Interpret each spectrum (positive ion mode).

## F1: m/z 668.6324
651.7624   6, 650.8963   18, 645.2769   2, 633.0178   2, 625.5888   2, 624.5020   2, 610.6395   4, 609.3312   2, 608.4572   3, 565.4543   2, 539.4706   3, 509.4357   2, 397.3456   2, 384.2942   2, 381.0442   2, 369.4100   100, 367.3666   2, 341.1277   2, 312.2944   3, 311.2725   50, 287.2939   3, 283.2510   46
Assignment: Tentative composition C45H82NO2+. Confidence 0.56. RT 1765 s.
Peaks: m/z 369.4100 C25H53O+ | m/z 311.2725 C23H35+

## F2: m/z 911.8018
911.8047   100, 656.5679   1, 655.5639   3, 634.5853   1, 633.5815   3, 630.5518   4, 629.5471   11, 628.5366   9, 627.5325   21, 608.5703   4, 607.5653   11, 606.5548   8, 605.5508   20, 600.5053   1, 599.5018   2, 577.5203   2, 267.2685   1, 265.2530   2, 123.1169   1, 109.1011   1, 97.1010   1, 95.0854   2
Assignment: Likely formula C57H108O6 ([M+Na]+, ion C57H108NaO6+). Confidence 0.87. RT 1768 s.
Peaks: m/z 911.8047 C57H108NaO6+ precursor | m/z 655.5639 C41H76NaO4+ | m/z 633.5815 C41H77O4+ | m/z 627.5325 C39H72NaO4+ | m/z 605.5508 C39H73O4+ | m/z 599.5018 C37H68NaO4+ | m/z 577.5203 C37H69O4+ | m/z 267.2685 C18H35O+ | m/z 265.2530 C18H33O+ | m/z 123.1169 C9H15+ | m/z 109.1011 C8H13+ | m/z 97.1010 C7H13+ | m/z 95.0854 C7H11+

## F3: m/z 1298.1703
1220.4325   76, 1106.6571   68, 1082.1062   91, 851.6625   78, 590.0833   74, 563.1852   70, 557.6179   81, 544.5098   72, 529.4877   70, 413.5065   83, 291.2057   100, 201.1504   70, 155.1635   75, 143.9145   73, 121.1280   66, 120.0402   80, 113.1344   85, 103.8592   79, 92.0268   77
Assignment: Tentative composition C90H153O4+. Another ion of the same compound would help confirm this. RT 1769 s.

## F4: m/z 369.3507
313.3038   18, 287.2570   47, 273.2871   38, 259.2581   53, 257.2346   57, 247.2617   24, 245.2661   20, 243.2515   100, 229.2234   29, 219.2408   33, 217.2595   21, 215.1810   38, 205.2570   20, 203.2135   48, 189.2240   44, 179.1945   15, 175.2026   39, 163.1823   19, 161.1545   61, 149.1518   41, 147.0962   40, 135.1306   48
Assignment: Tentative composition C27H45+. This scan alone may not settle the call. Some main peaks are unassigned, so the spectrum may be mixed. RT 1772 s.

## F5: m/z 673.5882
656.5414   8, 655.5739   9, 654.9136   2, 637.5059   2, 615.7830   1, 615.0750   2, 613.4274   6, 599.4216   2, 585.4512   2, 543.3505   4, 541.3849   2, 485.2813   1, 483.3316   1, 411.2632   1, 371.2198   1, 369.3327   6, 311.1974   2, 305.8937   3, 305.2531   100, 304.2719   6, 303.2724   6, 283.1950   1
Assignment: Ion formula C45H78NaO2+; adduct and structure open. This scan alone may not settle the call. Some main peaks are unassigned, so the spectrum may be mixed. RT 1773 s.

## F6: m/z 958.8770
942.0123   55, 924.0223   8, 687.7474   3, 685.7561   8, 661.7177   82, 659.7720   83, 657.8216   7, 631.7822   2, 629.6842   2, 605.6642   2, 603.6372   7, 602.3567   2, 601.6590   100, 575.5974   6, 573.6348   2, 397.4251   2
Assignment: Tentative composition C61H116NO6+. RT 1774 s.

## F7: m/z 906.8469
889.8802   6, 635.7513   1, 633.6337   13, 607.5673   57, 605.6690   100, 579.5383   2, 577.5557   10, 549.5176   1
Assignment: Tentative composition C57H112NO6+. RT 1775 s.

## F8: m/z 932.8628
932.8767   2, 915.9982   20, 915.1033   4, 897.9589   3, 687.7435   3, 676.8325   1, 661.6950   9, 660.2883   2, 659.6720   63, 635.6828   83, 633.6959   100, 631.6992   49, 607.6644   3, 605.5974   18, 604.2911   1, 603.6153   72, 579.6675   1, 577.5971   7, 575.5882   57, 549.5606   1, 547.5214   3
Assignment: Tentative composition C59H114NO6+. RT 1776 s.

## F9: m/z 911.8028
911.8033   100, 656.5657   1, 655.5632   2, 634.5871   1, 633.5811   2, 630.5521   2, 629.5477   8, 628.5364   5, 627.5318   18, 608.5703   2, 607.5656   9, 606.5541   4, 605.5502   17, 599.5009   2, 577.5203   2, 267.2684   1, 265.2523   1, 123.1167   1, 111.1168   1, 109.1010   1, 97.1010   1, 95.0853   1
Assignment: Likely formula C57H108O6 ([M+Na]+, ion C57H108NaO6+). Confidence 0.87. RT 1776 s.
Peaks: m/z 911.8033 C57H108NaO6+ precursor | m/z 655.5632 C41H76NaO4+ | m/z 627.5318 C39H72NaO4+ | m/z 607.5656 C39H75O4+ | m/z 605.5502 C39H73O4+ | m/z 599.5009 C37H68NaO4+ | m/z 577.5203 C37H69O4+ | m/z 267.2684 C18H35O+ | m/z 265.2523 C18H33O+ | m/z 123.1167 C9H15+ | m/z 109.1010 C8H13+ | m/z 97.1010 C7H13+ | m/z 95.0853 C7H11+

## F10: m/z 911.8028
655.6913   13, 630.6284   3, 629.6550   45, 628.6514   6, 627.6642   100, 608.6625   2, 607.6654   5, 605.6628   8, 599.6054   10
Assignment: Ion formula C57H108NaO6+; adduct and structure open. This scan alone may not settle the call. RT 1776 s.

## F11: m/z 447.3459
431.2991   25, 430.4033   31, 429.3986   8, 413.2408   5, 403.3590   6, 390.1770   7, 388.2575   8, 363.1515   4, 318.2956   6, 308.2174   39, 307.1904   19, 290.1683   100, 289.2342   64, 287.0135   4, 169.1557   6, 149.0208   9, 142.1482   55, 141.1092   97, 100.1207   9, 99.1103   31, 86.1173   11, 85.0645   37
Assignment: Tentative composition C28H47O4+. Some main peaks are unassigned, so the spectrum may be mixed. RT 1781 s.

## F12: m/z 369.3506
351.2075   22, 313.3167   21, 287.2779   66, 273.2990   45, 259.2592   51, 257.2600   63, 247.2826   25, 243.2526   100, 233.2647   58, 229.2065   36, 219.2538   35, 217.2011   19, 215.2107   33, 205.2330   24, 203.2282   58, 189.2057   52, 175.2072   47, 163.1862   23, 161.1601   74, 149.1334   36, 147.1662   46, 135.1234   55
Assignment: Tentative composition C27H45+. This scan alone may not settle the call. Some main peaks are unassigned, so the spectrum may be mixed. RT 1783 s.

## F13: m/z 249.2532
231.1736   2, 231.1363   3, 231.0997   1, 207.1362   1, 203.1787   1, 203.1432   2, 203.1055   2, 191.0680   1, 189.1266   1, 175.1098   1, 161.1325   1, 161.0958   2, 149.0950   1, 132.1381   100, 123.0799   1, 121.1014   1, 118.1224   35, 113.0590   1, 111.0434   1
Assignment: By mass alone: 132.1381 C7H18NO+, 118.1224 C6H16NO+. RT 1783 s.

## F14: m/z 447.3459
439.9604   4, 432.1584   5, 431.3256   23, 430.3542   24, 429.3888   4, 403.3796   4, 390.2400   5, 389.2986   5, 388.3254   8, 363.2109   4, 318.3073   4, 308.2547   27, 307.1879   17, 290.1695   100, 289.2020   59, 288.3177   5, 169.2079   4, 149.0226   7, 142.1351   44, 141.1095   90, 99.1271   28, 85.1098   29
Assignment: Tentative composition C28H47O4+. Some main peaks are unassigned, so the spectrum may be mixed. RT 1789 s.

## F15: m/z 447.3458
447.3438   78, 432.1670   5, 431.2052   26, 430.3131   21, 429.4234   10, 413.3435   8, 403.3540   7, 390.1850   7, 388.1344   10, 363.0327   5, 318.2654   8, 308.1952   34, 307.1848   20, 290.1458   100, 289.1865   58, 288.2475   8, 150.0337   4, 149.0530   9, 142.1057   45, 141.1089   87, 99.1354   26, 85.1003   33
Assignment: Tentative composition C28H47O4+. This scan alone may not settle the call. Some main peaks are unassigned, so the spectrum may be mixed. RT 1799 s.

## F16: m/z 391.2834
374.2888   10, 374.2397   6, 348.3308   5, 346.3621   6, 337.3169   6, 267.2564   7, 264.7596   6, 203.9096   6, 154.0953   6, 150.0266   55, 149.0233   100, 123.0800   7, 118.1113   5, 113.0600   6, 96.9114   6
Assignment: Likely formula C24H38O4 ([M+H]+, ion C24H39O4+). Confidence 0.71. RT 1800 s.
Peaks: m/z 149.0233 C8H5O3+ | m/z 123.0800 C8H11O+ | m/z 113.0600 C6H9O2+
Chance of each structure for C24H38O4 [M+H]+: 6% Dioctyl Phthalate, CCCCCCCCOC(=O)c1ccccc1C(=O)OCCCCCCCC | 5% Diisooctyl phthalate, CC(C)CCCCCOC(=O)c1ccccc1C(=O)OCCCCCC(C)C | 4% Di-n-2-propylpentylphthalate, CCCC(CCC)COC(=O)c1ccccc1C(=O)OCC(CCC)CCC | 85% none of these

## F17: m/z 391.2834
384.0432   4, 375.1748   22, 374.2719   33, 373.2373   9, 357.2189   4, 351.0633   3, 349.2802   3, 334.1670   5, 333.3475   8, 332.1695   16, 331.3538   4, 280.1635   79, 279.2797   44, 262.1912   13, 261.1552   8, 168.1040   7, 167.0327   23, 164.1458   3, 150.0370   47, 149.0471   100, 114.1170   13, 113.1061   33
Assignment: Tentative composition C24H39O4+. This scan alone may not settle the call. Some main peaks are unassigned, so the spectrum may be mixed. RT 1801 s.

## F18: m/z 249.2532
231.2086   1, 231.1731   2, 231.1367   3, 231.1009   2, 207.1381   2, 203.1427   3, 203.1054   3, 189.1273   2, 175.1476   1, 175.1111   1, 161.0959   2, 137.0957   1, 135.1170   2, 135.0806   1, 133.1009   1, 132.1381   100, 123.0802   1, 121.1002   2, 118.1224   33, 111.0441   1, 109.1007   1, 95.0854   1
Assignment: By mass alone: 132.1381 C7H18NO+, 118.1224 C6H16NO+. RT 1801 s.

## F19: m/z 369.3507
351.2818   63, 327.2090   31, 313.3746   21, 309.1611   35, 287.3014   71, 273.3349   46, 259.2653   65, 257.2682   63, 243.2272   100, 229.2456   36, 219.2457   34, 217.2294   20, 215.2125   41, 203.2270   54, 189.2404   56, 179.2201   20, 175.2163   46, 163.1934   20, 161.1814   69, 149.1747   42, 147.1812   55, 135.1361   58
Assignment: Ion formula C27H45+; adduct and structure open. This scan alone may not settle the call. Some main peaks are unassigned, so the spectrum may be mixed. RT 1803 s.

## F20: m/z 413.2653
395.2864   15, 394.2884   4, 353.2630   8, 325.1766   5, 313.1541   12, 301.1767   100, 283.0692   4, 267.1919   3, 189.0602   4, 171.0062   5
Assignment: Tentative composition C24H38NaO4+. Class: Phenol esters. This scan alone may not settle the call. Confidence 0.70. RT 1807 s.
Peaks: m/z 325.1766 C19H26NaO3+ (C5H12O lost) | m/z 301.1767 C17H26NaO3+

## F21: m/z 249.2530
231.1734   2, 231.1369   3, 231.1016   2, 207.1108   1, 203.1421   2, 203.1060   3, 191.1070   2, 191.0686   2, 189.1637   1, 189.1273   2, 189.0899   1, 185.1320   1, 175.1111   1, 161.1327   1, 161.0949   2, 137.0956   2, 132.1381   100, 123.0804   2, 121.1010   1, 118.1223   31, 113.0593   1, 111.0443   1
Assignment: By mass alone: 132.1381 C7H18NO+, 118.1223 C6H16NO+. RT 1809 s.

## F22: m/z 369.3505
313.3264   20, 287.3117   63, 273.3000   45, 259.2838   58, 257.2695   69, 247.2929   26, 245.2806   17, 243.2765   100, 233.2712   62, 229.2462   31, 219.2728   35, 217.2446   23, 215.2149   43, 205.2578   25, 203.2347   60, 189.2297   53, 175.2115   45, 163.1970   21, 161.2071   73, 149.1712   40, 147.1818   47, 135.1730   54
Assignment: Ion formula C27H45+; adduct and structure open. This scan alone may not settle the call. Some main peaks are unassigned, so the spectrum may be mixed. RT 1818 s.

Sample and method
Instrument: LTQ Velos ETD
Sample: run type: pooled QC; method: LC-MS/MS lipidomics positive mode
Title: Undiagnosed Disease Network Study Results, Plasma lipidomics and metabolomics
